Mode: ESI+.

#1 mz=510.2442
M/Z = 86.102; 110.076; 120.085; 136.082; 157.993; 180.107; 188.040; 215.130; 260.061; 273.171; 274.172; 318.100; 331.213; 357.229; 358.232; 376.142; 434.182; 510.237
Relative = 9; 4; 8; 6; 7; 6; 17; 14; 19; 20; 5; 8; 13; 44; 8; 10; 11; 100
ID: No confident match or formula. It comes off at 236 s.

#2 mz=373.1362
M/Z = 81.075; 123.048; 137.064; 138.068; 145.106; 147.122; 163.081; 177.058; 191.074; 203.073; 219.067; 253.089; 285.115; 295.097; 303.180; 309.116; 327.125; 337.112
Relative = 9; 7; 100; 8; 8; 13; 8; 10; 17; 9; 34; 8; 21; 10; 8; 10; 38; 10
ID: Likely calcium adduct ion: CaC12H29O10+. (p = 0.51). It comes off at 248 s.

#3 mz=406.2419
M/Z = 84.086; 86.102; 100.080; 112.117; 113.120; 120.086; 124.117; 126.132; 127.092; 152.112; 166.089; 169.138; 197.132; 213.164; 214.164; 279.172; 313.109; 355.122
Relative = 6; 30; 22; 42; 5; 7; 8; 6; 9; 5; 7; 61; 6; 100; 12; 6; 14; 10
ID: Tentative composition C17H37NNaO8+. Another ion of the same compound would help confirm this. Some main peaks are unassigned, so the spectrum may be mixed. It comes off at 251 s.

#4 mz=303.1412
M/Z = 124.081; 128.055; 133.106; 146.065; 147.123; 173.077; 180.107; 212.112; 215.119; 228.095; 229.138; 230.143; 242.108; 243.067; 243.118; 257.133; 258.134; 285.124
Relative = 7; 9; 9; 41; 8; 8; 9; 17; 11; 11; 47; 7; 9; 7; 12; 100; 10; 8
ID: Tentative composition C13H23N2O4S+. This scan alone may not settle the call. (p = 0.64). It comes off at 252 s.
Assigned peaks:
  m/z 257.133 C12H21N2O2S+ (loss of CH2O2)
  m/z 243.118 C11H19N2O2S+ (loss of C2H4O2)
  m/z 229.138 C11H21N2OS+ (loss of C2H2O3)
  m/z 215.119 C13H15N2O+ (loss of H8O3S)
  m/z 212.112 C11H18NOS+ (loss of C2H5NO3)
  m/z 180.107 C7H18NO2S+
  m/z 146.065 C6H12NOS+
  m/z 133.106 C7H17S+
  m/z 128.055 C6H10NS+

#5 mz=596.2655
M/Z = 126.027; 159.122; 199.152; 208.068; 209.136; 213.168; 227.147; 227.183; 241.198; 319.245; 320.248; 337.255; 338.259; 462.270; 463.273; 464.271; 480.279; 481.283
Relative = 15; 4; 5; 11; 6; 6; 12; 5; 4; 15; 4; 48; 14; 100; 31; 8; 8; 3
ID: Tentatively 3-Sulfocholyltaurine, CC(CCC(=O)NCCS(=O)(=O)O)C1CCC2C3C(O)CC4CC(OS(=O)(=O)O)CCC4(C)C3CC(O)C12C or a related isomer (C26H45NO10S2, [M+H]+). Class: Steroids and steroid derivatives. (p = 0.53). It comes off at 254 s.
Ranked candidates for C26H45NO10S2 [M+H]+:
  3-Sulfocholyltaurine, CC(CCC(=O)NCCS(=O)(=O)O)C1CCC2C3C(O)CC4CC(OS(=O)(=O)O)CCC4(C)C3CC(O)C12C (40%)
  CC(CCC(=O)NCCS(=O)(=O)O)C1CCC2C3C(OS(=O)(=O)O)CC4CC(O)CCC4(C)C3CC(O)C12C (13%)
  CC(CCC(=O)NCCS(=O)(=O)O)C1CCC2C3C(OS(=O)(=O)O)C(O)C4CC(O)CCC4(C)C3CCC12C (6%)
  none of these (41%)
Assigned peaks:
  m/z 227.147 C13H23OS+
  m/z 213.168 C13H25S+
  m/z 209.136 C13H21S+
  m/z 199.152 C12H23S+

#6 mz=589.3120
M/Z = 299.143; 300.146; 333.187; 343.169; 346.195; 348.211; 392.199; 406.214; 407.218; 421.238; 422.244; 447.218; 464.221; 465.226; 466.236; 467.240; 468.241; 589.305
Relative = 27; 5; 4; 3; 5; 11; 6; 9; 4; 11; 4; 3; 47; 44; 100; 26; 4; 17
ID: C33H41N4O6+; most likely C33H40N4O6 as [M+H]+. No structure assigned. Class: Tetrapyrroles and derivatives. (p = 0.86). It comes off at 297 s.
Ranked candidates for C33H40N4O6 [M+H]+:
  CC=C1C(=CC2=NC(=Cc3[nH]c(CC4NC(=O)C(CC)=C4C)c(C)c3CCC(=O)O)C(CCC(=O)O)=C2C)NC(=O)C1C (in silico) (13%)
  none of these (87%)
Assigned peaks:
  m/z 589.305 precursor
  m/z 465.226 C28H33O6+
  m/z 406.214 C24H28N3O3+
  m/z 392.199 C23H26N3O3+
  m/z 348.211 C22H26N3O+
  m/z 346.195 C22H24N3O+

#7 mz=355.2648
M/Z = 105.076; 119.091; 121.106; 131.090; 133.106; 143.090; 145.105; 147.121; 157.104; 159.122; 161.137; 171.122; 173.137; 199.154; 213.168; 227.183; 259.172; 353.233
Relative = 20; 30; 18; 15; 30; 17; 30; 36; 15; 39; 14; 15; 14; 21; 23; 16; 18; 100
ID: No annotation. It comes off at 298 s.

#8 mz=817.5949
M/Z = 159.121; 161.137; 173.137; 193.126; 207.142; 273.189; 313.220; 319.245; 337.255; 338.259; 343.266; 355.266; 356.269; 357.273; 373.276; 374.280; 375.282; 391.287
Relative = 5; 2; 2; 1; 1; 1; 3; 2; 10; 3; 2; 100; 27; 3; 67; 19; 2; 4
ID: Tentative composition C48H81O10+. This scan alone may not settle the call. (p = 0.82). It comes off at 305 s.
Ranked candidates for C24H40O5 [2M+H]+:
  Muricholic acid, CC(CCC(=O)O)C1CCC2C3C(O)C(O)C4CC(O)CCC4(C)C3CCC12C (30%)
  CC(CCC(=O)O)C1CCC2C3C(O)CC4CC(O)CCC4(C)C3C(O)CC12C (5%)
  none of these (65%)
Assigned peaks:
  m/z 373.276 C24H37O3+
  m/z 355.266 C24H35O2+
  m/z 337.255 C24H33O+

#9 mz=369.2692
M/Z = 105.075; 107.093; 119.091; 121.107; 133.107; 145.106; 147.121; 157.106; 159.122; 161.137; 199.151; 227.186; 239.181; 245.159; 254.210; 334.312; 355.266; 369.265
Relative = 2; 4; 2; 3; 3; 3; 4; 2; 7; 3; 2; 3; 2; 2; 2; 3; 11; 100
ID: Tentative composition C21H37O5+. This scan alone may not settle the call. It comes off at 335 s.

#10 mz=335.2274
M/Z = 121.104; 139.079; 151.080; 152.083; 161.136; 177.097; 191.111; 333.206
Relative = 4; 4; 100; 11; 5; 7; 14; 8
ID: Tentative formulas, best first: C17H35O4S+, score 0.20. It comes off at 366 s.

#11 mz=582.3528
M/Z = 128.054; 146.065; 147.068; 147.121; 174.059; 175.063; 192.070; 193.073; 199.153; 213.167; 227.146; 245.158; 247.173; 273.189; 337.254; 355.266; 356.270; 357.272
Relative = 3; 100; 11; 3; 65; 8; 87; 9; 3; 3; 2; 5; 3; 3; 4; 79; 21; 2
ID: Tentative composition C30H50N3O6S+. What was isolated is the M+2 isotope of that ion. (p = 0.51). It comes off at 381 s.

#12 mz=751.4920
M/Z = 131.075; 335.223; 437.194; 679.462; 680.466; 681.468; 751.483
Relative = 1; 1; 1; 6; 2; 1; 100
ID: Tentative composition C36H72NaO14+. Another ion of the same compound would help confirm this. (p = 0.69). It comes off at 383 s.

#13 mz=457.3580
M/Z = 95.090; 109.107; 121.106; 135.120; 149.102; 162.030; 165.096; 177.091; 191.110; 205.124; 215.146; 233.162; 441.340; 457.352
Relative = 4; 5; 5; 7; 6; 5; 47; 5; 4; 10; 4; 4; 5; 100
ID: Tentative composition C26H49O6+. This scan alone may not settle the call. It comes off at 489 s.

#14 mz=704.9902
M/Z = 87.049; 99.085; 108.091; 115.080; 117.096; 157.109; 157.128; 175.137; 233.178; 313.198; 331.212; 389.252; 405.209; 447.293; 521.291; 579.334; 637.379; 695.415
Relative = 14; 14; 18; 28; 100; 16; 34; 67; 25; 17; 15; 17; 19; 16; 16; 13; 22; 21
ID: Tentative formulas, best first: C19H22BrF3KN4O14+, score 1.00. If right, neutral C19H22BrF3N4O14, [M+K]+. It comes off at 493 s.

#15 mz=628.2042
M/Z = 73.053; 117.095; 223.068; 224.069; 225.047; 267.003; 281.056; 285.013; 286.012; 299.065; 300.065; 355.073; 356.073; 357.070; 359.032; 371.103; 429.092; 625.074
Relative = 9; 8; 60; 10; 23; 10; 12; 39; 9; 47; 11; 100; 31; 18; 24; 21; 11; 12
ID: Likely siloxane background ion. This scan alone may not settle the call. (p = 0.93). It comes off at 547 s.

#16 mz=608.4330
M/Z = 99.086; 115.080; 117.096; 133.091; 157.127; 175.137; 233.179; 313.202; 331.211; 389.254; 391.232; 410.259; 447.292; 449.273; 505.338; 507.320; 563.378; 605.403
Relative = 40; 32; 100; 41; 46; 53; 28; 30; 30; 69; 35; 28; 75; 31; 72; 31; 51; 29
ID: Mass differences fit C2H7N to 563.378. It comes off at 572 s.

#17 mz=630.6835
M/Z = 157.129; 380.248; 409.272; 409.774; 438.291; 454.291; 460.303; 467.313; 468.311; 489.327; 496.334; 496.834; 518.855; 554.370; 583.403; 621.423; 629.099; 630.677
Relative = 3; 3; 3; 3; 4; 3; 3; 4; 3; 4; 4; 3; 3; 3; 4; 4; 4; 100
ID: Likely inorganic or metal-containing ion. This scan alone may not settle the call. (p = 0.61). It comes off at 697 s.

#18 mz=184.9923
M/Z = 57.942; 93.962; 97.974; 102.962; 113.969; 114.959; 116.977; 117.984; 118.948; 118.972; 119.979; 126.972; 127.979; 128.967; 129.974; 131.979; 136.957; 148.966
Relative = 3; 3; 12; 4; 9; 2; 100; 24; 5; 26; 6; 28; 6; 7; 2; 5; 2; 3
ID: Likely inorganic or metal-containing ion. (p = 0.80). It comes off at 745 s.

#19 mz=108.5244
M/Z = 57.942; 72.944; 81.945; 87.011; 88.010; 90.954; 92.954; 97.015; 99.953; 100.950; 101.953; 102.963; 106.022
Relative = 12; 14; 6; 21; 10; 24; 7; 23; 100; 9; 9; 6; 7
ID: Likely inorganic or metal-containing ion. (p = 0.80). It comes off at 745 s.

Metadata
Species: Mus musculus
Acquired on: impact
Preparation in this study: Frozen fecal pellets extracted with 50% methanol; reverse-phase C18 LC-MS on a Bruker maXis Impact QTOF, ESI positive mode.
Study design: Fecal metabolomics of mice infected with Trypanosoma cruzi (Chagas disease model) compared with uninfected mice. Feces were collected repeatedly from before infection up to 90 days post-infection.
Infection phase: post
Time: day 17 post-infection
Extract: 50% methanol
Material: feces
Health: healthy
Treatment: uninfected control
Latitude and longitude as deposited: 32.84 N, 117.26 W
Method: LC-MS C18 positive ESI, maXis Impact
